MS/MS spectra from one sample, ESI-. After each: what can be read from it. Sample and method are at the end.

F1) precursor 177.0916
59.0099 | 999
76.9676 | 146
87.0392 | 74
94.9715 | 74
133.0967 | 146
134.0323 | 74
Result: Ion C11H13O2-, likely [M-H]- of C11H14O2; structure open. Some main peaks are unassigned, so the spectrum may be mixed.

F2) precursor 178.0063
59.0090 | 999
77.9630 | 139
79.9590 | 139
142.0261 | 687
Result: Tentative composition C9H5ClNO-. Some main peaks are unassigned, so the spectrum may be mixed.

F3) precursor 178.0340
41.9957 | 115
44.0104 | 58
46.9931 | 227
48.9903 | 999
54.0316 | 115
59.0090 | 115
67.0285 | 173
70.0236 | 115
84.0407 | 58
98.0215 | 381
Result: Precursor loses C5H7NO3 to 48.9903. Small ions: 67.0285 C3H3N2-. Formula: undetermined. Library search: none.

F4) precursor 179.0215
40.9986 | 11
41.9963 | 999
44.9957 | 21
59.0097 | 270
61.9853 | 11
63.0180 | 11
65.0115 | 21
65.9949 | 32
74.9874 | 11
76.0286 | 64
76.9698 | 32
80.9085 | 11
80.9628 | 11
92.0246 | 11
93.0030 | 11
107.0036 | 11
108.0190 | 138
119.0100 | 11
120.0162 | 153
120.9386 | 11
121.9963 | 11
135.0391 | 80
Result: Ion C6H3N4O3-, likely [M-H]- of C6H4N4O3; structure open. Some main peaks are unassigned, so the spectrum may be mixed.

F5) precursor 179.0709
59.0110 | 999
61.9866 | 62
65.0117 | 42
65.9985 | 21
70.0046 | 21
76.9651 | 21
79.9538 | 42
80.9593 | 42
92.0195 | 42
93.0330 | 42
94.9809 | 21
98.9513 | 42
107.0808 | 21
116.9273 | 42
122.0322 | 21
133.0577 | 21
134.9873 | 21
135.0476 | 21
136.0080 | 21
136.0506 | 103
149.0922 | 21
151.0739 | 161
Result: Ion formula C10H11O3-; adduct and structure open. Some main peaks are unassigned, so the spectrum may be mixed.

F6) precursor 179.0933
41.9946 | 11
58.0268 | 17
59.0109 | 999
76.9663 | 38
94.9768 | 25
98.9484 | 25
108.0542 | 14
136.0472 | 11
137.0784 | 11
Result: Candidate ion formulas, none certain: C8H11N4O- (60% of fragment height). The first would be C8H12N4O as [M-H]-. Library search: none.

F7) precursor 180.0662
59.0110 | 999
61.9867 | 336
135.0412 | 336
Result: Tentative composition C9H10NO3-. Some main peaks are unassigned, so the spectrum may be mixed.

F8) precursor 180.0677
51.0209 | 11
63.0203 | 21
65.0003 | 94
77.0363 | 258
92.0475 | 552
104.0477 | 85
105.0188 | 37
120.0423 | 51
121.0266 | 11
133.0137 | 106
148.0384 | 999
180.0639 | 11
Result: Ion C9H10NO3-, likely [M-H]- of C9H11NO3; structure open. Confidence 0.88.
Fragment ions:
- m/z 148.0384 C8H6NO2-
- m/z 180.0639 precursor

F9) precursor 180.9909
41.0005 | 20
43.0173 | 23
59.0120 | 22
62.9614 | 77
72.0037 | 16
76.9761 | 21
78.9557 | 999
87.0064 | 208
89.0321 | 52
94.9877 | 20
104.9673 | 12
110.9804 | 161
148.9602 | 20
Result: Small ions: 87.0064 C3H3O3-. Candidate ion formulas, none certain: C7H5N2S2- (32% of fragment height). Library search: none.

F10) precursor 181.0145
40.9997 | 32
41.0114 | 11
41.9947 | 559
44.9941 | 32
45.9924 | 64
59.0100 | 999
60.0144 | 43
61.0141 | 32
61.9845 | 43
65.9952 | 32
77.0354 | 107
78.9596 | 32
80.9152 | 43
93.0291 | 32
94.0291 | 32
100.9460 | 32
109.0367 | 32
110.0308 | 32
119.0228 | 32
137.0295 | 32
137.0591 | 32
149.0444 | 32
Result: Tentative composition C8H5O5-. Some main peaks are unassigned, so the spectrum may be mixed.

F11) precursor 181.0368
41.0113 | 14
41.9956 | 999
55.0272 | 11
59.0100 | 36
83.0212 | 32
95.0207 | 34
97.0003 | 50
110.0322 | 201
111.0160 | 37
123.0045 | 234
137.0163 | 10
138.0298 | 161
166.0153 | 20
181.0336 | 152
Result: Ion formula C6H5N4O3-; adduct and structure open. Some main peaks are unassigned, so the spectrum may be mixed.

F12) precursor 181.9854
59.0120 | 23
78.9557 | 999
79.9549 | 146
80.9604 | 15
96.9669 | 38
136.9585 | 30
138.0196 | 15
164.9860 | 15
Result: Candidate ion formulas, none certain: C6H4N3S2- (44% of fragment height). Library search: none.

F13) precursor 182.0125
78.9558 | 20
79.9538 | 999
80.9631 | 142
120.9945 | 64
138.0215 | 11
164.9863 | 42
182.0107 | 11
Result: Ion C4H8NO5S-, likely [M-H]- of C4H9NO5S; structure open. Some main peaks are unassigned, so the spectrum may be mixed.

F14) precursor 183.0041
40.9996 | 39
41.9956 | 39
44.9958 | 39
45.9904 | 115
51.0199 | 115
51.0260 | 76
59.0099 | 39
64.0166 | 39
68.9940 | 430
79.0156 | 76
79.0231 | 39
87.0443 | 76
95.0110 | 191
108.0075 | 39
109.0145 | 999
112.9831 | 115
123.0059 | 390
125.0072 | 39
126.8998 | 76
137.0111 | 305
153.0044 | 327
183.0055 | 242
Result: [M-H]- of C6H4N2O5; best candidate, uncertain: 2,4-Dinitrophenol, O=[N+]([O-])c1ccc(O)c([N+](=O)[O-])c1.

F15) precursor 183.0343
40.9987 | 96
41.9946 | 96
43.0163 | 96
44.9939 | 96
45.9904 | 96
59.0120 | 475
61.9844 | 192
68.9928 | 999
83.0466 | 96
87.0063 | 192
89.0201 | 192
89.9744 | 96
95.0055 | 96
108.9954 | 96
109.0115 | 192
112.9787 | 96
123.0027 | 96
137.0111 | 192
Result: Small ions: 87.0063 C3H3O3-. Formula: undetermined. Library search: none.

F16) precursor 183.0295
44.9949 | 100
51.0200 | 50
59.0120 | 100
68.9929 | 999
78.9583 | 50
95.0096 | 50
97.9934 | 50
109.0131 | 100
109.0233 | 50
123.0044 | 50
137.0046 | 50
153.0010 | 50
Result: Tentative composition C8H7O5-. Some main peaks are unassigned, so the spectrum may be mixed.

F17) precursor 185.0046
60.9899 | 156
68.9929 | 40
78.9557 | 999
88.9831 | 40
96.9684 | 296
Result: Tentative composition C4H10O4PS-. Some main peaks are unassigned, so the spectrum may be mixed.

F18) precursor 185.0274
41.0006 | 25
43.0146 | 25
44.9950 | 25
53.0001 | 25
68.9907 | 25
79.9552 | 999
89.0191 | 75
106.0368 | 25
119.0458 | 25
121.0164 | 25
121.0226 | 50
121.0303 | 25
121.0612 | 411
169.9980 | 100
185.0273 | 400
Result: Ion C8H9O3S-, likely [M-H]- of C8H10O3S; structure open. Class: Benzene and substituted derivatives. Confidence 0.89.
Ranked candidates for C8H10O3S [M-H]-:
- 2-ethylbenzenesulfonic acid, CCc1ccccc1S(=O)(=O)O, p=0.38
- 4-ethylphenylsulfonic acid, CCc1ccc(S(=O)(=O)O)cc1, p=0.13
- other, p=0.49

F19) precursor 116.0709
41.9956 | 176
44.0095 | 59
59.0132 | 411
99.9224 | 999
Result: Tentative composition C5H10NO2-. Some main peaks are unassigned, so the spectrum may be mixed.

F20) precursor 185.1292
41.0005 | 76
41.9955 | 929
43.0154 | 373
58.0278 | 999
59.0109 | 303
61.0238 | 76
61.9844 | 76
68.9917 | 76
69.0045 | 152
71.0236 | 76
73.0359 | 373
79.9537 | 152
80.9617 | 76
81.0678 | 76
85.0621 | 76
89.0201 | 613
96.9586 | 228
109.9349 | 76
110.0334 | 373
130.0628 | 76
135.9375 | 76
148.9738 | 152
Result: Tentative composition C9H17N2O2-. Some main peaks are unassigned, so the spectrum may be mixed.

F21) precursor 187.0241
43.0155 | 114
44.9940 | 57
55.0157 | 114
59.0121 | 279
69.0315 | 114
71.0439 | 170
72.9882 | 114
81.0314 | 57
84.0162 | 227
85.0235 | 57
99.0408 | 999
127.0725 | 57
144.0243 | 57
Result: Tentative composition C7H7O6-. Some main peaks are unassigned, so the spectrum may be mixed.

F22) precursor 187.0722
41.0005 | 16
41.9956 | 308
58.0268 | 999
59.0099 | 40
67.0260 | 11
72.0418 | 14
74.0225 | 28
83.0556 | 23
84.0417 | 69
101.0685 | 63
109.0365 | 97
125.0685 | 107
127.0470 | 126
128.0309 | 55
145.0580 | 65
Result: Ion C7H11N2O4-, likely [M-H]- of C7H12N2O4; structure open. Some main peaks are unassigned, so the spectrum may be mixed.
